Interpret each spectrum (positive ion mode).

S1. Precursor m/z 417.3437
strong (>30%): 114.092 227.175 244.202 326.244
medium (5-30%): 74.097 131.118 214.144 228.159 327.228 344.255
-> Best ion formula, uncertain: C21H45N4O4+. Another ion of the same compound would help confirm this. Elutes at 2.7 min.
Annotated peaks: 344.255 C17H34N3O4+ loss of C4H11N; 244.202 C12H26N3O2+ loss of C9H19NO2; 228.159 C12H22NO3+ loss of C9H23N3O; 227.175 C12H23N2O2+ loss of C9H22N2O2; 214.144 C11H20NO3+; 131.118 C6H15N2O+; 114.092 C6H12NO+; 74.097 C4H12N+

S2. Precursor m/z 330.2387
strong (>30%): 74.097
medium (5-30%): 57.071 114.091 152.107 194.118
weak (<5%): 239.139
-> Ion formula C16H32N3O4+; adduct and structure open. A better scan would help confirm this. Elutes at 2.7 min.
Annotated peaks: 152.107 C9H14NO+ loss of C7H18N2O3; 114.091 C6H12NO+; 74.097 C4H12N+; 57.071 C4H9+

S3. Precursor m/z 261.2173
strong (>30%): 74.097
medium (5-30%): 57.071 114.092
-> Formula candidates: C13H29N2O3+, score 0.71. The first would be C13H28N2O3 as [M+H]+. If C13H29N2O3+: assigned ions: 114.092 C6H12NO+, 74.097 C4H12N+, 57.071 C4H9+. Elutes at 2.7 min.

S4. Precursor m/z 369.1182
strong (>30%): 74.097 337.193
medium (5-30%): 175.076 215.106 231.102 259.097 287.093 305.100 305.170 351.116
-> Best ion formula, uncertain: C17H21O9+. Elutes at 2.7 min.

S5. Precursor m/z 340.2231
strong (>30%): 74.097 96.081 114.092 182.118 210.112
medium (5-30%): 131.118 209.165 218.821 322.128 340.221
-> [M+H]+ of C17H29N3O4; a weak lead is 6-[6-[[(Z)-4-oxopent-2-enoyl]amino]hexanoylamino]hexanamide, CC(=O)C=CC(=O)NCCCCCC(=O)NCCCCCC(N)=O or something close to it. Elutes at 2.7 min.
Annotated peaks: 340.221 C17H30N3O4+ precursor; 210.112 C11H16NO3+ loss of C6H14N2O; 209.165 C12H21N2O+ loss of C5H9NO3; 182.118 C10H16NO2+ loss of C7H14N2O2; 131.118 C6H15N2O+; 114.092 C6H12NO+; 96.081 C6H10N+; 74.097 C4H12N+
Structure candidates for C17H29N3O4 [M+H]+, most likely first: 6-[6-[[(Z)-4-oxopent-2-enoyl]amino]hexanoylamino]hexanamide, CC(=O)C=CC(=O)NCCCCCC(=O)NCCCCCC(N)=O, p=0.40; none of these, p=0.60

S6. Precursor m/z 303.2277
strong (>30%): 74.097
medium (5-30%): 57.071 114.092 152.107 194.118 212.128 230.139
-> Formula candidates: C15H31N2O4+, score 0.52. The first would be C15H30N2O4 as [M+H]+. If C15H31N2O4+: peaks explained: 230.139 C11H20NO4+, 152.107 C9H14NO+, 114.092 C6H12NO+, 74.097 C4H12N+, 57.071 C4H9+. Elutes at 2.6 min.

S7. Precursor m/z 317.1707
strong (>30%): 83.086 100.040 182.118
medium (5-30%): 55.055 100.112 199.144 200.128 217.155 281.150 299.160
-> Likely O=C(O)CCC(=O)NCCCCCCNC(=O)CCC(=O)O (C14H24N2O6, [M+H]+). Class: Carboxylic acids and derivatives. Elutes at 2.7 min.
Annotated peaks: 299.160 C14H23N2O5+ loss of H2O; 281.150 C14H21N2O4+ loss of 2 H2O; 217.155 C10H21N2O3+ (*NCCCCCCNC(=O)CCC(=O)O); 200.128 C10H18NO3+ (*CCCCCCNC(=O)CCC(=O)O); 199.144 C10H19N2O2+ loss of C4H6O4; 182.118 C10H16NO2+ loss of C4H9NO4; 100.112 C6H14N+; 100.040 C4H6NO2+; 83.086 C6H11+; 55.055 C4H7+
Structure candidates for C14H24N2O6 [M+H]+, most likely first: O=C(O)CCC(=O)NCCCCCCNC(=O)CCC(=O)O, p=0.71; none of these, p=0.29

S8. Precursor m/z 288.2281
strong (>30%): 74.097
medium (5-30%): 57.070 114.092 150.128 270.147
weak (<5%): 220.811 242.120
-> Formula candidates: C14H30N3O3+, score 0.71. The first would be C14H29N3O3 as [M+H]+. If C14H30N3O3+: assigned ions: 150.128 C10H16N+, 114.092 C6H12NO+, 74.097 C4H12N+, 57.070 C4H9+. Elutes at 2.7 min.

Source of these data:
Source given for the study: environmental samples
MS platform: Q Exactive
Sample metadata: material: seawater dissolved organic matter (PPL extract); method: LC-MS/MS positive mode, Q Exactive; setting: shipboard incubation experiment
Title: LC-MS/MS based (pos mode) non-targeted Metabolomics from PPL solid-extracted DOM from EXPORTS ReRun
